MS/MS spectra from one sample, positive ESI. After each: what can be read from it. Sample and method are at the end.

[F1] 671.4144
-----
70.026 [41]
120.050 [68]
126.025 [34]
167.093 [22]
171.125 [36]
183.126 [18]
195.091 [46] = C13H11N2+
199.123 [39]
217.114 [115]
229.136 [28]
245.111 [135] = C8H15N5O4+•
246.114 [25]
263.124 [43] = C10H19N2O6+
279.156 [90]
342.171 [47]
360.182 [87] = C21H22N5O+
361.186 [18]
376.214 [230]
377.217 [60]
473.271 [1000] = C20H37N6O7+
474.274 [314]
475.277 [51]
-----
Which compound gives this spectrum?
Tentative composition C35H55N6O7+. The call may need more than this one scan. Confidence 0.55. Eluted at 205 s.

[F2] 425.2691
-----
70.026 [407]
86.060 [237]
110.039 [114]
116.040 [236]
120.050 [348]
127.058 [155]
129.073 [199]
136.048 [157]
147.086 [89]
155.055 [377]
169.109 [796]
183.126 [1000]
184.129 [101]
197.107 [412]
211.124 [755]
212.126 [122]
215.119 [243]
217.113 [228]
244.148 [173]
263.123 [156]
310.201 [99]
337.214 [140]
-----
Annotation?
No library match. No confident formula. Small ions: 86.060 C4H8NO+. Eluted at 169 s.

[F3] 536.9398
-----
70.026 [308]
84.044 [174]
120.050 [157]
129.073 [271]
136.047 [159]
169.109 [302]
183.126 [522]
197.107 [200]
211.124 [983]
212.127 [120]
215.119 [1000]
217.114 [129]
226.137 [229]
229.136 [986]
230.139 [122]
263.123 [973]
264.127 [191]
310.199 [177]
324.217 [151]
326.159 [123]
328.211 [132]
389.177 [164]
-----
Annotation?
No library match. No confident formula. Small ions: 84.044 C4H6NO+. Possible markers: 84.044 (glutamate or glutamine fragment). Eluted at 190 s.

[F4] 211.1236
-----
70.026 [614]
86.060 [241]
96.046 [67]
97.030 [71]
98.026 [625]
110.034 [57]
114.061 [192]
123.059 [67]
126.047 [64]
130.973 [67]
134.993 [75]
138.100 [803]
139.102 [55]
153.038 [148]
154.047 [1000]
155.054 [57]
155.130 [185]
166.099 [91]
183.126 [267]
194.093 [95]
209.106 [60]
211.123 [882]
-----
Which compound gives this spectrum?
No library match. No confident formula. Eluted at 235 s.

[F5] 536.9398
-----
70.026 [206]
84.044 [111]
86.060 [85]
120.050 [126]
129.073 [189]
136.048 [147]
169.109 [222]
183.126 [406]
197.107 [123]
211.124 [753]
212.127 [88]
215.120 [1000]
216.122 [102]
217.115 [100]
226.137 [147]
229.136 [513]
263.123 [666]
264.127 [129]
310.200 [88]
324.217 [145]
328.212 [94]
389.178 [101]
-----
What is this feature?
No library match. No confident formula. Small ions: 86.060 C4H8NO+, 84.044 C4H6NO+. Eluted at 192 s.

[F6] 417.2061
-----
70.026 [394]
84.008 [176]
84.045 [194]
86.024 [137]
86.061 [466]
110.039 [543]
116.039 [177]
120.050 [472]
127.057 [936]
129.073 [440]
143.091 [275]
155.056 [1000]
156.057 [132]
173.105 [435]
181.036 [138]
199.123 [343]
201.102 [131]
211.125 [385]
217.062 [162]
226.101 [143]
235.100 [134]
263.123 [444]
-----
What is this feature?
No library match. No confident formula. Small ions: 86.061 C4H8NO+, 86.024 C3H4NO2+, 84.045 C4H6NO+, 84.008 C3H2NO2+. Possible markers: 84.045 (glutamate or glutamine fragment). Eluted at 167 s.

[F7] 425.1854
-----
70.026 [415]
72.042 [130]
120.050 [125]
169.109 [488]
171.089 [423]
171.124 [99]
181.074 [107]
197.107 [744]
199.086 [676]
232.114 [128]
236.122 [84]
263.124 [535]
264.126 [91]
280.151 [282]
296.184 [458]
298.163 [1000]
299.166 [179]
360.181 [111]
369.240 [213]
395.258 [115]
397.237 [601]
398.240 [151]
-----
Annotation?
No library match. No confident formula. Small ions: 171.124 C7H15N4O+, 169.109 C7H13N4O+. Eluted at 197 s.

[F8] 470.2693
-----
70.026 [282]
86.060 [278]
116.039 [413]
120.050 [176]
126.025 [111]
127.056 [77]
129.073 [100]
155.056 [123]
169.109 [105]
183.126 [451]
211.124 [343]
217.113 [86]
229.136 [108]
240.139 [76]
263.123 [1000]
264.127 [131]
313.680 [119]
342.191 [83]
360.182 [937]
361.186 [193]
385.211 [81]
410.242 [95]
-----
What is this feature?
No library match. No confident formula. Small ions: 86.060 C4H8NO+. Eluted at 181 s.

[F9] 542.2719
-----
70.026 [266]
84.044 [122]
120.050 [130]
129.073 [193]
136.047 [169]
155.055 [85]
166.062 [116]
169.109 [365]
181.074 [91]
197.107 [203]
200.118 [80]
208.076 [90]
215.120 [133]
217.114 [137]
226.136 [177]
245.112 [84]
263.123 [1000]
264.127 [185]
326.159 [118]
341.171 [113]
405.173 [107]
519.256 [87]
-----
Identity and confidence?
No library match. No confident formula. Small ions: 84.044 C4H6NO+. Eluted at 182 s.

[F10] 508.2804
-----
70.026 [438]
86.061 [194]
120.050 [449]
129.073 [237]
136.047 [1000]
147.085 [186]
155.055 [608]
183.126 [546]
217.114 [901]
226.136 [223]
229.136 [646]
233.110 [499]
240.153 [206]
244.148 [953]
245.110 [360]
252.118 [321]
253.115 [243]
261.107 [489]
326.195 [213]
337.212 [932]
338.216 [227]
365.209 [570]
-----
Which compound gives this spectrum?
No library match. No confident formula. Eluted at 181 s.

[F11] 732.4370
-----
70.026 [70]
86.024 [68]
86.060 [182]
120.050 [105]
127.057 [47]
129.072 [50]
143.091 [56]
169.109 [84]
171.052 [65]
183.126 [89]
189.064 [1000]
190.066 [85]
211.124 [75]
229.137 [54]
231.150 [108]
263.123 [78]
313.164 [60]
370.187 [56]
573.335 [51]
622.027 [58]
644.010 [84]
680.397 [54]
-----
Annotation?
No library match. No confident formula. Small ions: 86.060 C4H8NO+, 86.024 C3H4NO2+. Eluted at 236 s.

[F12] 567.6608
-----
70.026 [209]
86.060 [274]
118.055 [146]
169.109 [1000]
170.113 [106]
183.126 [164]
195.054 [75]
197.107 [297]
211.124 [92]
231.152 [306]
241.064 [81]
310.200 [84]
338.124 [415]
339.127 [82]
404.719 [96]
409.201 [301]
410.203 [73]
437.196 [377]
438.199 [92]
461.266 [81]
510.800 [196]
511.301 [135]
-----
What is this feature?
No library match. No confident formula. Small ions: 86.060 C4H8NO+. Eluted at 225 s.

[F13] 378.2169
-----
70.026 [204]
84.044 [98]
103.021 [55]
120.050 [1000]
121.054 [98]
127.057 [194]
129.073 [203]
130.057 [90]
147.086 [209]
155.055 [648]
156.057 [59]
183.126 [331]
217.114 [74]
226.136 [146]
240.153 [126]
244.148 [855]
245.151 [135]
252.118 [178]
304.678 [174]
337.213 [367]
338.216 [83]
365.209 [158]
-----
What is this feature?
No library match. No confident formula. Small ions: 84.044 C4H6NO+. Eluted at 162 s.

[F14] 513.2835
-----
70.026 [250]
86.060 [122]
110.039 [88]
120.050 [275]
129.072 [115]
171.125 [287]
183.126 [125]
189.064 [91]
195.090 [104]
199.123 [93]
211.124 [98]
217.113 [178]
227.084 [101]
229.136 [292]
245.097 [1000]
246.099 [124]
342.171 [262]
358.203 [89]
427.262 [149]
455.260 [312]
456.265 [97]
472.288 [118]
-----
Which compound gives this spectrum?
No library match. No confident formula. Small ions: 86.060 C4H8NO+. Eluted at 195 s.

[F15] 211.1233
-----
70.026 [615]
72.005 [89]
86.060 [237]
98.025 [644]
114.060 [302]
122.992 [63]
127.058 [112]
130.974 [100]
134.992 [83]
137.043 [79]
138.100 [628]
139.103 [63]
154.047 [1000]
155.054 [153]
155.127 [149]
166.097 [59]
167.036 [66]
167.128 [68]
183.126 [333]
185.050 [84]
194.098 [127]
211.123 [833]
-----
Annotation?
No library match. No confident formula. Eluted at 235 s.

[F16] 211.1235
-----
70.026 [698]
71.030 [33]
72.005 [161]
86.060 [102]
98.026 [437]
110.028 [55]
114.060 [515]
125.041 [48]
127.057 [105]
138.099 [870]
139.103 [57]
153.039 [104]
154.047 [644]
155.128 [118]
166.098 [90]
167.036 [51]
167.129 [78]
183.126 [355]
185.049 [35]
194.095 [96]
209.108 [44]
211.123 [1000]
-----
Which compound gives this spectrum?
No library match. No confident formula. Precursor loses NH3 to 194.095. Eluted at 163 s.

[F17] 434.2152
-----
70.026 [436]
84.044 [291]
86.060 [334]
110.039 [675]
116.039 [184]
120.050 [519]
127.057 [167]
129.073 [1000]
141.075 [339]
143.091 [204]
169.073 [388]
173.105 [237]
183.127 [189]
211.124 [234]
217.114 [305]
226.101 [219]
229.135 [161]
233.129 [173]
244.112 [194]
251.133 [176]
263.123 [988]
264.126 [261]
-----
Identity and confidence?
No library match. No confident formula. Small ions: 86.060 C4H8NO+, 84.044 C4H6NO+. Possible markers: 84.044 (glutamate or glutamine fragment). Eluted at 167 s.

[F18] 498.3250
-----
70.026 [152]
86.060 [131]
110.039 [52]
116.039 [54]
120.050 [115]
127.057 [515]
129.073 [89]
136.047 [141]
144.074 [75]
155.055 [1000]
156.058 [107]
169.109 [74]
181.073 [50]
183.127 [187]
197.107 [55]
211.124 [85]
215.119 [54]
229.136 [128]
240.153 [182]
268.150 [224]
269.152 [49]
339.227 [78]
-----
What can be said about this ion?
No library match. No confident formula. Small ions: 169.109 C7H13N4O+, 86.060 C4H8NO+. Eluted at 183 s.

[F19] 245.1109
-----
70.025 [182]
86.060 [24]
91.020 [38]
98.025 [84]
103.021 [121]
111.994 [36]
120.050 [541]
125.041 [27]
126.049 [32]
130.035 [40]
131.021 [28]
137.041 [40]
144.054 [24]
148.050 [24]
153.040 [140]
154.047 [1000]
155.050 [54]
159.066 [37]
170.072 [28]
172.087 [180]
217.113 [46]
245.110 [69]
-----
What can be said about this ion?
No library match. No confident formula. Precursor loses C3H9NO2 to 154.047. Eluted at 171 s.

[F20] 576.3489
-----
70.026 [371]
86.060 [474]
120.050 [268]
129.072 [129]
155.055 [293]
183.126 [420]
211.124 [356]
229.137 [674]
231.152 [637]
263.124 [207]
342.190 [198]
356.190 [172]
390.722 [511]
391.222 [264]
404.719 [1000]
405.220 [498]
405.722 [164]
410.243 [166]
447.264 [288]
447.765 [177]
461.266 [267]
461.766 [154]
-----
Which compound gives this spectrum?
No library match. No confident formula. Small ions: 86.060 C4H8NO+. Eluted at 207 s.

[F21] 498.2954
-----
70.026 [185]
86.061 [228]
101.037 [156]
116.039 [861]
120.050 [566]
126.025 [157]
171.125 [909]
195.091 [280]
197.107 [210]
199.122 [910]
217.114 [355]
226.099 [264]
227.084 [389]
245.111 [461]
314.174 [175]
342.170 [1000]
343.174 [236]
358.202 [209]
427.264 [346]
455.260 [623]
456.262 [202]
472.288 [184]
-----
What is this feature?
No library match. No confident formula. Eluted at 208 s.

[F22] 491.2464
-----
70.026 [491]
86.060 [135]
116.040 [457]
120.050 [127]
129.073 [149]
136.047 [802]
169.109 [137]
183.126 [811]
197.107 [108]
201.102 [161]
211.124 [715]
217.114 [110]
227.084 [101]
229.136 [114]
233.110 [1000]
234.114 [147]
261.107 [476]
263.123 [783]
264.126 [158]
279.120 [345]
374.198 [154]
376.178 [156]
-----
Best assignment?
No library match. No confident formula. Small ions: 86.060 C4H8NO+. Eluted at 165 s.

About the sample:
Study organism: Skin microbe isolates
Mass spectrometer: impact HD
Study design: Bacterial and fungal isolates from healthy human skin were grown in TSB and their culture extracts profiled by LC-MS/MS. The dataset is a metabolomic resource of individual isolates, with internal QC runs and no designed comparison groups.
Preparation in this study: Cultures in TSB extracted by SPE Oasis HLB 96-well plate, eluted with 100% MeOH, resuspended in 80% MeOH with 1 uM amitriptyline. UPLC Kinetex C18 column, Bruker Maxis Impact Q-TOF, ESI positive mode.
Extract: SPE HLB, 100% MeOH elution
Material: culture extract of skin isolate
Setting: human skin isolate
Medium: TSB
Data set: Human Skin Microbiome Isolates
MassIVE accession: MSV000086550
